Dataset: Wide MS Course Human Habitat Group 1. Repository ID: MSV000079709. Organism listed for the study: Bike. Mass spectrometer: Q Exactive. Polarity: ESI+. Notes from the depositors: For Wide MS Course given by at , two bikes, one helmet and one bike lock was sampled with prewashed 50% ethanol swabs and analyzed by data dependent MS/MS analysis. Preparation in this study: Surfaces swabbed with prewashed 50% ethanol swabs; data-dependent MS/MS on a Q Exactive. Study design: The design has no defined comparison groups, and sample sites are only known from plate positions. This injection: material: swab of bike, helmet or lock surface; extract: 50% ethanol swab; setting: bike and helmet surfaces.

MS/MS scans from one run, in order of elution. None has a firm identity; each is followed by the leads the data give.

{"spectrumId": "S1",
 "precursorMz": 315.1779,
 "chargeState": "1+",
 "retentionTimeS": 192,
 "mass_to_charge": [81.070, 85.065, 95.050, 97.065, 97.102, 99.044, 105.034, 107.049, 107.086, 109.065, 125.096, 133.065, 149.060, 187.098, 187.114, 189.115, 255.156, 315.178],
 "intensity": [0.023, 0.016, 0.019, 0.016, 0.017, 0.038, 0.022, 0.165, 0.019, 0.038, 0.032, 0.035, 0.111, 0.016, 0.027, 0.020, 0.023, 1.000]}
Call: Losses from the precursor: C2H4O2 to 255.156. Small ions: 125.096 C8H13O+, 109.065 C7H9O+, 107.086 C8H11+, 107.049 C7H7O+, 99.044 C5H7O2+, 97.102 C7H13+, 97.065 C6H9O+, 85.065 C5H9O+, 81.070 C6H9+.

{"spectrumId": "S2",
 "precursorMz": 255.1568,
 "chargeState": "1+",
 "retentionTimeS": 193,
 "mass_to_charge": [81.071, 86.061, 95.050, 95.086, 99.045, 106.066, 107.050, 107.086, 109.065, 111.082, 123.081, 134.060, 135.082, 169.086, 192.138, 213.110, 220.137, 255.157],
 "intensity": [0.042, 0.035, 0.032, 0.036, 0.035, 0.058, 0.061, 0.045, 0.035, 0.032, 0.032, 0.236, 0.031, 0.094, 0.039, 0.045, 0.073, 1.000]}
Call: Best ion formula, uncertain: C12H24NaO4+. Another ion of the same compound would help confirm this.

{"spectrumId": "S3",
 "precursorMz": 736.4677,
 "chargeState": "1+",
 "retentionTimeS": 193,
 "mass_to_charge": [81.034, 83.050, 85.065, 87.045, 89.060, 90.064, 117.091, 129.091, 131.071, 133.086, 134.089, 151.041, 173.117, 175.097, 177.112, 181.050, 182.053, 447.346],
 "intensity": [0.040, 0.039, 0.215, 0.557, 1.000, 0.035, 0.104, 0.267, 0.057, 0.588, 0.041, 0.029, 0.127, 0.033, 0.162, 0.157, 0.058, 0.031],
 "annotation": ["", "", "C5H9O+", "C4H7O2+", "C4H9O2+", "", "C6H13O2+", "C7H13O2+", "C6H11O3+", "C6H13O3+", "", "", "C9H17O3+", "", "C8H17O4+", "C9H9O4+", "", ""]}
Call: Best ion formula, uncertain: C33H70NO16+.
Chance of each structure for C33H66O16 [M+NH4]+: C=CCOCCOCCOCCOCCOCCOCCOCCOCCOCCOCCOCCOCCOCCOCCOCCO: 0.27; C=C(C)OCCOCCOCCOCCOCCOCCOCCOCCOCCOCCOCCOCCOCCOCCOCCO (in silico): 0.03; none of these: 0.70

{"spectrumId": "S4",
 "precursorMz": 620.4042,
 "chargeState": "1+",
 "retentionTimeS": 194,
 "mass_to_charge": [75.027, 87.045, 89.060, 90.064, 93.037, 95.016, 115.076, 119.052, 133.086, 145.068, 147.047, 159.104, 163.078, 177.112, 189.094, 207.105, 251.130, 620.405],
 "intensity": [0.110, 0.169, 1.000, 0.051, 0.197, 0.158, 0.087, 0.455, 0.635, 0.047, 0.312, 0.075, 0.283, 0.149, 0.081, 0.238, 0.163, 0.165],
 "annotation": ["", "C4H7O2+", "C4H9O2+", "", "C3H9OS+", "C2H7O2S+", "C6H11O2+", "C5H11OS+", "C6H13O3+", "C7H13OS+", "C6H11O2S+", "", "C7H15O2S+", "C8H17O4+", "C9H17O2S+", "C9H19O3S+", "", "C28H62NO11S+ (precursor)"]}
Call: Best ion formula, uncertain: C28H62NO11S+. This spectrum alone may not be enough to confirm it.
Chance of each structure for C28H58O11S [M+NH4]+: CCCCCCCCCCCCCCOCCOCCOCCOCCOCCOCCOCCOS(=O)(=O)O: 0.38; none of these: 0.62

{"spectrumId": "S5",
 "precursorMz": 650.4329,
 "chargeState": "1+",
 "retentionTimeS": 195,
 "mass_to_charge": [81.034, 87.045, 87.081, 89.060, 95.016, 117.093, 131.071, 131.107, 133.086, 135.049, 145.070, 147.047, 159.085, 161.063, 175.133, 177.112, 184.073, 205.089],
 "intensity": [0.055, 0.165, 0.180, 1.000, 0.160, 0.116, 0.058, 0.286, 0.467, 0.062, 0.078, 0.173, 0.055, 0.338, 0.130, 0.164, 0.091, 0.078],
 "annotation": ["C5H5O+", "C4H7O2+", "C5H11O+", "C4H9O2+", "", "", "C6H11O3+", "C7H15O2+", "C6H13O3+", "", "", "", "", "", "C9H19O3+", "C8H17O4+", "", ""]}
Call: Best ion formula, uncertain: C29H64NO14+.
Chance of each structure for C29H60O14 [M+NH4]+: CCCOCCOCCOCCOCCOCCOCCOCCOCCOCCOCCOCCOCCOCCO (in silico): 0.09; CC(C)OCCOCCOCCOCCOCCOCCOCCOCCOCCOCCOCCOCCOCCO (in silico): 0.06; none of these: 0.85

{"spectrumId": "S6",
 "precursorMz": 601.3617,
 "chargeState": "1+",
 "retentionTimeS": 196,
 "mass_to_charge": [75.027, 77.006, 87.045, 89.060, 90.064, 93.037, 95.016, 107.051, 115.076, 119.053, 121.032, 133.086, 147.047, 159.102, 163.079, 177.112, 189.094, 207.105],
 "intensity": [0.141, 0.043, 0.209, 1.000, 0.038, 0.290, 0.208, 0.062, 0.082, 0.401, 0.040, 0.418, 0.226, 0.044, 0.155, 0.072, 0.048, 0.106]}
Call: Small ions: 133.086 C6H13O3+, 115.076 C6H11O2+, 89.060 C4H9O2+, 87.045 C4H7O2+. Often a marker: 133.086 (polyethylene glycol unit), 89.060 (polyethylene glycol unit); isomers are possible.

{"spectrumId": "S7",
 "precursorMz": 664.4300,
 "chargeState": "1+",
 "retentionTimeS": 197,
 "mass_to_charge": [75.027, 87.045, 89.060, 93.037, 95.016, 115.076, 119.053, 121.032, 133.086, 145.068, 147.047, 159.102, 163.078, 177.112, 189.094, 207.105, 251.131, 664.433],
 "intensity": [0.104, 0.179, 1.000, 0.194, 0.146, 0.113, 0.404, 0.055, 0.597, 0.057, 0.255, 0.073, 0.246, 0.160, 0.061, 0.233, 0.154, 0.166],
 "annotation": ["C3H7S+", "C4H7O2+", "C4H9O2+", "C3H9OS+", "C2H7O2S+", "C6H11O2+", "C5H11OS+", "C4H9O2S+", "C6H13O3+", "C7H13OS+", "C6H11O2S+", "C8H15O3+", "C7H15O2S+", "C8H17O4+", "C9H17O2S+", "C9H19O3S+", "", "C30H66NO12S+ (precursor)"]}
Call: Best ion formula, uncertain: C30H66NO12S+. This spectrum alone may not be enough to confirm it.
Chance of each structure for C30H62O12S [M+NH4]+: CCCCCCCCCCCCCCOCCOCCOCCOCCOCCOCCOCCOCCOS(=O)(=O)O: 0.36; none of these: 0.64

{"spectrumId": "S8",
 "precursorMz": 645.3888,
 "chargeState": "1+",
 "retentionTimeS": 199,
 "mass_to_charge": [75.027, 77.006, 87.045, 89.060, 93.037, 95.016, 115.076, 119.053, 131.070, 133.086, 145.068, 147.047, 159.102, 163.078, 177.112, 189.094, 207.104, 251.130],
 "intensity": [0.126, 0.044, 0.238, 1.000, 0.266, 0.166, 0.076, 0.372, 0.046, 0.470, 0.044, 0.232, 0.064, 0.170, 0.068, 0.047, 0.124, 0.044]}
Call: Small ions: 159.102 C8H15O3+, 133.086 C6H13O3+, 115.076 C6H11O2+, 89.060 C4H9O2+, 87.045 C4H7O2+. Often a marker: 133.086 (polyethylene glycol unit), 89.060 (polyethylene glycol unit); isomers are possible.

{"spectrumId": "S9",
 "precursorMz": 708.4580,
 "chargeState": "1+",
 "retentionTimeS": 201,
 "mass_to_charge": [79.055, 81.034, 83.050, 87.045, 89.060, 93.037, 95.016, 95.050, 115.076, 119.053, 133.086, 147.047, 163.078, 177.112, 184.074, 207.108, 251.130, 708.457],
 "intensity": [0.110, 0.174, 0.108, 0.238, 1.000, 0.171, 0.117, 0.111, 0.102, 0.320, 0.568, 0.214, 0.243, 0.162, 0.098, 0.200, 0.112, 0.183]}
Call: Small ions: 133.086 C6H13O3+, 115.076 C6H11O2+, 95.050 C6H7O+, 89.060 C4H9O2+, 87.045 C4H7O2+, 83.050 C5H7O+, 79.055 C6H7+. Often a marker: 133.086 (polyethylene glycol unit), 89.060 (polyethylene glycol unit); isomers are possible.

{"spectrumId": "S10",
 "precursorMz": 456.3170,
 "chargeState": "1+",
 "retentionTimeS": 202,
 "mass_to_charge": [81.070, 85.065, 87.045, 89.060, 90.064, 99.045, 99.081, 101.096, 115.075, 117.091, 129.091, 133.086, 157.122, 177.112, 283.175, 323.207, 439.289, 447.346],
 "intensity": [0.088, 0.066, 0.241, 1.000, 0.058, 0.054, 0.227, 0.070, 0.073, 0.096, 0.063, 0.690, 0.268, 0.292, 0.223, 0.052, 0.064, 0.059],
 "annotation": ["C6H9+", "C5H9O+", "C4H7O2+", "C4H9O2+", "", "C5H7O2+", "C6H11O+", "C6H13O+", "C6H11O2+", "C6H13O2+", "C7H13O2+", "C6H13O3+", "C9H17O2+", "C8H17O4+", "C12H27O7+", "C15H31O7+", "", ""]}
Call: Best ion formula, uncertain: C21H46NO9+.

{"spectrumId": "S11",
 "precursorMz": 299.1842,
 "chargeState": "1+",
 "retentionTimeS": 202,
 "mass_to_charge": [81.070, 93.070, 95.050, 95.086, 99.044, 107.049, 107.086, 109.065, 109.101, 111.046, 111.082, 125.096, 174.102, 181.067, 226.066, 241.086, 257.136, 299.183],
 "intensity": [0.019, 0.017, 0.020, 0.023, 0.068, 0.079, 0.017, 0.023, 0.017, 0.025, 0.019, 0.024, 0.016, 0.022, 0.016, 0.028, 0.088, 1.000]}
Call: Small ions: 174.102 C10H12N3+, 125.096 C8H13O+, 109.101 C8H13+, 109.065 C7H9O+, 107.086 C8H11+, 107.049 C7H7O+, 99.044 C5H7O2+, 95.086 C7H11+, 95.050 C6H7O+, 93.070 C7H9+, 81.070 C6H9+.

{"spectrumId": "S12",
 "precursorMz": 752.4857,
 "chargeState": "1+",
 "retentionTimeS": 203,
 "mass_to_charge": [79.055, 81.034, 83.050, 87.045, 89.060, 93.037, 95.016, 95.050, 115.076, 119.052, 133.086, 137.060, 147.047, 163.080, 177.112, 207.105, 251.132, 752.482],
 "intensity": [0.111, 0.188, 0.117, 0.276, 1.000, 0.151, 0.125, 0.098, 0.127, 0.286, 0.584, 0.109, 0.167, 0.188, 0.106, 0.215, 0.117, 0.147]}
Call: Small ions: 133.086 C6H13O3+, 115.076 C6H11O2+, 95.050 C6H7O+, 89.060 C4H9O2+, 81.034 C5H5O+, 79.055 C6H7+. Often a marker: 133.086 (polyethylene glycol unit), 89.060 (polyethylene glycol unit); isomers are possible.

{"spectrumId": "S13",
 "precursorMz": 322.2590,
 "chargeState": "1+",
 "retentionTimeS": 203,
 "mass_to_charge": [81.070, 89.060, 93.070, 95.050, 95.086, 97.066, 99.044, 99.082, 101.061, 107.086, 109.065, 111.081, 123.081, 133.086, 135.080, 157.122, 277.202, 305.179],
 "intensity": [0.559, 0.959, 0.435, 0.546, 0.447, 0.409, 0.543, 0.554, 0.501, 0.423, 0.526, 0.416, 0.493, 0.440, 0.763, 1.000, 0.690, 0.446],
 "annotation": ["C6H9+", "C4H9O2+", "C7H9+", "C6H7O+", "C7H11+", "", "C5H7O2+", "", "", "C8H11+", "C7H9O+", "C7H11O+", "C8H11O+", "C6H13O3+", "C9H11O+", "C9H17O2+", "C14H29O5+ (loss of C2H7N)", ""]}
Call: Likely formula C16H32O5 ([M+NH4]+, ion C16H36NO5+).

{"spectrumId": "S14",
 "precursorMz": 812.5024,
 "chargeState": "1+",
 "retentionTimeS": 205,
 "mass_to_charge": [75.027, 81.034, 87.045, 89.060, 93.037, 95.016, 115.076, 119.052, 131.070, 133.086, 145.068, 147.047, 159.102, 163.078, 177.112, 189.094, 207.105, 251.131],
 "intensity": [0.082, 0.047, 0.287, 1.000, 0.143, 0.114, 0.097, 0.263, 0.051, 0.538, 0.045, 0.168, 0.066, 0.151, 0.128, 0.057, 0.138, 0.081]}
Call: Small ions: 159.102 C8H15O3+, 133.086 C6H13O3+, 131.070 C6H11O3+, 115.076 C6H11O2+, 89.060 C4H9O2+, 87.045 C4H7O2+. Often a marker: 133.086 (polyethylene glycol unit), 89.060 (polyethylene glycol unit); isomers are possible.

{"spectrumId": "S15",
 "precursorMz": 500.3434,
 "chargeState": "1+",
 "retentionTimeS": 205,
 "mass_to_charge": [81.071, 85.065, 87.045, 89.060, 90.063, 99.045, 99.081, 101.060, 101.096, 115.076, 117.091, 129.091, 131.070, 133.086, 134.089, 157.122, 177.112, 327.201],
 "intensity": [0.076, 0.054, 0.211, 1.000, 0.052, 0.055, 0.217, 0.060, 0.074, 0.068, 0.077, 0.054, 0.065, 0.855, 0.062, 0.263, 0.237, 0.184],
 "annotation": ["C6H9+", "C5H9O+", "C4H7O2+", "C4H9O2+", "", "C5H7O2+", "C6H11O+", "C5H9O2+", "C6H13O+", "C6H11O2+", "C6H13O2+", "C7H13O2+", "C6H11O3+", "C6H13O3+", "", "C9H17O2+", "C8H17O4+", "C14H31O8+"]}
Call: Best ion formula, uncertain: C23H50NO10+.

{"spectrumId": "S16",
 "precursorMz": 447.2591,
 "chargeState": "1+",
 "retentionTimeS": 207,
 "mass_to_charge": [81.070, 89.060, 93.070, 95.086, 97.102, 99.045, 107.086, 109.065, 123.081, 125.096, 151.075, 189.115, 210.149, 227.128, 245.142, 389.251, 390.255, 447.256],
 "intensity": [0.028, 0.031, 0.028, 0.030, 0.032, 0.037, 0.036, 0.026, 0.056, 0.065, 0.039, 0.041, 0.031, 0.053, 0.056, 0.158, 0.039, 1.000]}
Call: Small ions: 125.096 C8H13O+, 123.081 C8H11O+, 109.065 C7H9O+, 107.086 C8H11+, 99.045 C5H7O2+, 97.102 C7H13+, 95.086 C7H11+, 93.070 C7H9+, 89.060 C4H9O2+, 81.070 C6H9+. Often a marker: 89.060 (polyethylene glycol unit); isomers are possible.

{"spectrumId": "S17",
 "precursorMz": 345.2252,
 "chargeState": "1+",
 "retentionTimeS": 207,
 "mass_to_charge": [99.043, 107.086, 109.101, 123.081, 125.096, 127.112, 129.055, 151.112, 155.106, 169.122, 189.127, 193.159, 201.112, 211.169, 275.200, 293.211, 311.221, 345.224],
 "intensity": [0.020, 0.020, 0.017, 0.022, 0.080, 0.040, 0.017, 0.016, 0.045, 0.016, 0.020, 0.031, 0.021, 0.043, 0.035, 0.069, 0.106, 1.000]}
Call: Small ions: 169.122 C10H17O2+, 155.106 C9H15O2+, 151.112 C10H15O+, 129.055 C6H9O3+, 127.112 C8H15O+, 125.096 C8H13O+, 123.081 C8H11O+, 109.101 C8H13+, 107.086 C8H11+.

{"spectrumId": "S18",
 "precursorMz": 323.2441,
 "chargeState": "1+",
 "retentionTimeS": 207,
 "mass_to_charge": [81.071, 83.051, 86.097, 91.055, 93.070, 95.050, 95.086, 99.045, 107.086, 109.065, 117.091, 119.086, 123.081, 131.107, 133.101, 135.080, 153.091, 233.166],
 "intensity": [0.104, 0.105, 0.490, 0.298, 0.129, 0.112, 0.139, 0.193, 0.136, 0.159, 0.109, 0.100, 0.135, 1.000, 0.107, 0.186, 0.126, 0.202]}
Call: Tentative formulas, best first: C17H31N4O2+ 0.44. Small ions: 133.101 C10H13+, 131.107 C7H15O2+, 123.081 C8H11O+, 119.086 C9H11+, 117.091 C6H13O2+, 109.065 C7H9O+, 107.086 C8H11+, 99.045 C5H7O2+, 95.086 C7H11+, 95.050 C6H7O+, 93.070 C7H9+, 91.055 C7H7+, 86.097 C5H12N+. Often a marker: 91.055 (benzyl or tropylium), 86.097 (leucine or isoleucine immonium); isomers are possible.

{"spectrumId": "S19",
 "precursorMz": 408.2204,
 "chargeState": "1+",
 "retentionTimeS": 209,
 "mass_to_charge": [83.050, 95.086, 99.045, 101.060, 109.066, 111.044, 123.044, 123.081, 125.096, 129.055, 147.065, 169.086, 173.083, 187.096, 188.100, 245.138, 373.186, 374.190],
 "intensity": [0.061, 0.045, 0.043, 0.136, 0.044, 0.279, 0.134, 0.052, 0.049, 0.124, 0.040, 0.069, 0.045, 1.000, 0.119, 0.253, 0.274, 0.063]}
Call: Small ions: 129.055 C6H9O3+, 123.081 C8H11O+, 123.044 C7H7O2+, 111.044 C6H7O2+, 101.060 C5H9O2+, 83.050 C5H7O+.

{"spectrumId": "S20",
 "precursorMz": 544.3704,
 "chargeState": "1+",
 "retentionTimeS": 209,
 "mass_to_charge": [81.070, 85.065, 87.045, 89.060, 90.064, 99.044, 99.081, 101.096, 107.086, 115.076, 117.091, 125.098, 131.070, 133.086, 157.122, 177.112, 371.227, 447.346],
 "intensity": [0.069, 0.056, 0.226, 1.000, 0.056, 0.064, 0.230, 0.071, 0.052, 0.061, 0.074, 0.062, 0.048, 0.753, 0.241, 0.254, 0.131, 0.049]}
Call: Small ions: 157.122 C9H17O2+, 133.086 C6H13O3+, 117.091 C6H13O2+, 115.076 C6H11O2+, 107.086 C8H11+, 101.096 C6H13O+, 99.081 C6H11O+, 99.044 C5H7O2+, 89.060 C4H9O2+, 87.045 C4H7O2+, 85.065 C5H9O+, 81.070 C6H9+. Often a marker: 133.086 (polyethylene glycol unit), 89.060 (polyethylene glycol unit); isomers are possible.

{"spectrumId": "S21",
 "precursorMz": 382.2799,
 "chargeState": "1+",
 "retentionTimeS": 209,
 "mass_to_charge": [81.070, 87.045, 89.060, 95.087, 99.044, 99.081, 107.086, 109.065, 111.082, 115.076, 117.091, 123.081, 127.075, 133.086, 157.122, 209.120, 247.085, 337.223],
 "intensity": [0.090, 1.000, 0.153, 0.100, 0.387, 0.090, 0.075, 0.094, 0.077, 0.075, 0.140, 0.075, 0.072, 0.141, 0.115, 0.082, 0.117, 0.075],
 "annotation": ["C6H9+", "C4H7O2+", "C4H9O2+", "", "C5H7O2+", "C6H11O+", "C8H11+", "C7H9O+", "", "C6H11O2+", "C6H13O2+", "C8H11O+", "C7H11O2+", "C6H13O3+", "C9H17O2+", "", "", "C16H33O7+ (loss of C2H7N)"]}
Call: Likely formula C18H36O7 ([M+NH4]+, ion C18H40NO7+). A better scan would help confirm this.

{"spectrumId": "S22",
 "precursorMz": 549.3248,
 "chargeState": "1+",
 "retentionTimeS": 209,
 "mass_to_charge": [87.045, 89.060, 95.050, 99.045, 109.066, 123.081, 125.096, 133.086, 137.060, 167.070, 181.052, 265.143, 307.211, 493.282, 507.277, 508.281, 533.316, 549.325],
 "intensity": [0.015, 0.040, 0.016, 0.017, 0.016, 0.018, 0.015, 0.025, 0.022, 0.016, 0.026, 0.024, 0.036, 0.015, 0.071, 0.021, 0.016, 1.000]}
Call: Small ions: 133.086 C6H13O3+, 125.096 C8H13O+, 123.081 C8H11O+, 99.045 C5H7O2+, 95.050 C6H7O+, 89.060 C4H9O2+, 87.045 C4H7O2+. Often a marker: 133.086 (polyethylene glycol unit), 89.060 (polyethylene glycol unit); isomers are possible.

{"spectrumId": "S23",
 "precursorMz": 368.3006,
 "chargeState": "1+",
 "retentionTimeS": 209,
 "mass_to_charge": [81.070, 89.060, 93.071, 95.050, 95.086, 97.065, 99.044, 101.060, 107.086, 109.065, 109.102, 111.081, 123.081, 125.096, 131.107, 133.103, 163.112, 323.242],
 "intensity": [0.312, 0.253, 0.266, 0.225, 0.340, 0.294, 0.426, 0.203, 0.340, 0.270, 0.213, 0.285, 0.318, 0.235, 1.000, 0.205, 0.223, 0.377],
 "annotation": ["C6H9+", "C4H9O2+", "", "C6H7O+", "C7H11+", "C6H9O+", "C5H7O2+", "C5H9O2+", "C8H11+", "C7H9O+", "C8H13+", "C7H11O+", "C8H11O+", "C8H13O+", "C7H15O2+", "", "C11H15O+", ""]}
Call: Likely formula C18H38O6 ([M+NH4]+, ion C18H42NO6+).

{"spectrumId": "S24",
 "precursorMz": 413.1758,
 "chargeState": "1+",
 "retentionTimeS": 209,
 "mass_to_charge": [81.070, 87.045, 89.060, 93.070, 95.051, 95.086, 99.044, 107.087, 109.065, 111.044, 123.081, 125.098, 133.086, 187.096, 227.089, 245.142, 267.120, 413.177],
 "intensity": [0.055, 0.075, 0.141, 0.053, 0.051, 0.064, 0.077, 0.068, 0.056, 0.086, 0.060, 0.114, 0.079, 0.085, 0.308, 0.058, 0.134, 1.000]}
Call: Small ions: 133.086 C6H13O3+, 123.081 C8H11O+, 111.044 C6H7O2+, 109.065 C7H9O+, 99.044 C5H7O2+, 95.086 C7H11+, 93.070 C7H9+, 89.060 C4H9O2+, 87.045 C4H7O2+, 81.070 C6H9+. Often a marker: 133.086 (polyethylene glycol unit), 89.060 (polyethylene glycol unit); isomers are possible.

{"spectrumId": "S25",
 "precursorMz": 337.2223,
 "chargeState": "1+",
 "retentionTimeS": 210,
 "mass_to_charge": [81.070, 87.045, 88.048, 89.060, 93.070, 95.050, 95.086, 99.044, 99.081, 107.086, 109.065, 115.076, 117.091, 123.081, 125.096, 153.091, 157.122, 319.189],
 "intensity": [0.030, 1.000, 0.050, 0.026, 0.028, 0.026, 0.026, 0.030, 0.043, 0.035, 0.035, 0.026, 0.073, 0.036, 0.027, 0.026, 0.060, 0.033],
 "annotation": ["", "C4H7O2+", "", "", "", "", "", "", "C6H11O+", "", "", "", "C6H13O2+", "", "", "", "C9H17O2+", ""]}
Call: Likely formula C16H32O7 ([M+H]+, ion C16H33O7+).
